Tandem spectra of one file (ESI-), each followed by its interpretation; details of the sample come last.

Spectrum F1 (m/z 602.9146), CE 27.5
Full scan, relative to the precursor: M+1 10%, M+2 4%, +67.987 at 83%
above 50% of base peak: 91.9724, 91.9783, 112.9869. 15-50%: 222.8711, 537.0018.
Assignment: Reads as inorganic or metal-containing ion. Retention time: 19.5 min.

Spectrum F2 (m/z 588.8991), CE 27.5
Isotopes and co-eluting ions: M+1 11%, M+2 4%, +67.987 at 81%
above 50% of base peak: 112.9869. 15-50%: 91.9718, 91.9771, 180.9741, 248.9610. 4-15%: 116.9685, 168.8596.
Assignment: Reads as inorganic or metal-containing ion. Retention time: 19.6 min.

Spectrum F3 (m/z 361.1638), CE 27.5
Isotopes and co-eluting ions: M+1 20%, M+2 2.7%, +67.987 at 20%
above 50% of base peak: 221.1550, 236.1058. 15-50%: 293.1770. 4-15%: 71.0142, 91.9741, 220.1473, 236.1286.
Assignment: Candidate ion formulas, none certain: C20H25O6- (82% of fragment height). Top candidate: [M-H]- of C20H26O6. If C20H25O6-: main product ions: 221.1550 C14H21O2-, 71.0142 C3H3O2-. Retention time: 19.8 min.

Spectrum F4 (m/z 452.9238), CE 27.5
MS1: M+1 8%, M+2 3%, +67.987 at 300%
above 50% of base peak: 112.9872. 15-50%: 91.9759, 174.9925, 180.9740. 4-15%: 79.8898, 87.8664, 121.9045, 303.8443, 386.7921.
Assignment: Reads as inorganic or metal-containing ion. This scan alone may not settle the call. Retention time: 19.7 min.

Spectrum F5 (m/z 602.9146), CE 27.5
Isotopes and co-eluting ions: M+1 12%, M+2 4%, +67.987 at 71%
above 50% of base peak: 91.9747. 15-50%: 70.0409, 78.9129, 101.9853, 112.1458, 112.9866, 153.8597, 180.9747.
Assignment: Reads as inorganic or metal-containing ion. Retention time: 19.9 min.

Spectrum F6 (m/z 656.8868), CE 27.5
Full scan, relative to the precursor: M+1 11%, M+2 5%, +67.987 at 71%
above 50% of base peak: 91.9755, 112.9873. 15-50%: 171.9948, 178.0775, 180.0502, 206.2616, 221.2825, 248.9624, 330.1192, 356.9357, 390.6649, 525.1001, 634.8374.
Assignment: Reads as inorganic or metal-containing ion. This scan alone may not settle the call. Retention time: 19.8 min.

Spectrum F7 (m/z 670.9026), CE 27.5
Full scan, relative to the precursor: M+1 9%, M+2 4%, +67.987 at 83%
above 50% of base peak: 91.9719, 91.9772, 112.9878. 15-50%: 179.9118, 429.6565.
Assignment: Reads as inorganic or metal-containing ion. Retention time: 19.8 min.

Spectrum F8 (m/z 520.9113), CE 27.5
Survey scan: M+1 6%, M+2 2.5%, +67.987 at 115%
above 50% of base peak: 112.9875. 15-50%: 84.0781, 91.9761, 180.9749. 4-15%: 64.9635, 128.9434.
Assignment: Reads as inorganic or metal-containing ion. Retention time: 19.6 min.

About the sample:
Source: Mus musculus
Instrument: Thermo Q Exactive Orbitrap
Sample metadata: medium: control diet; material: blood plasma; treatment: vehicle; chromatography: Reversed phase; Thermo Acclaim C30 (150 x 2.1mm,3um); sample source: Plasma; diet: ctrl
Project: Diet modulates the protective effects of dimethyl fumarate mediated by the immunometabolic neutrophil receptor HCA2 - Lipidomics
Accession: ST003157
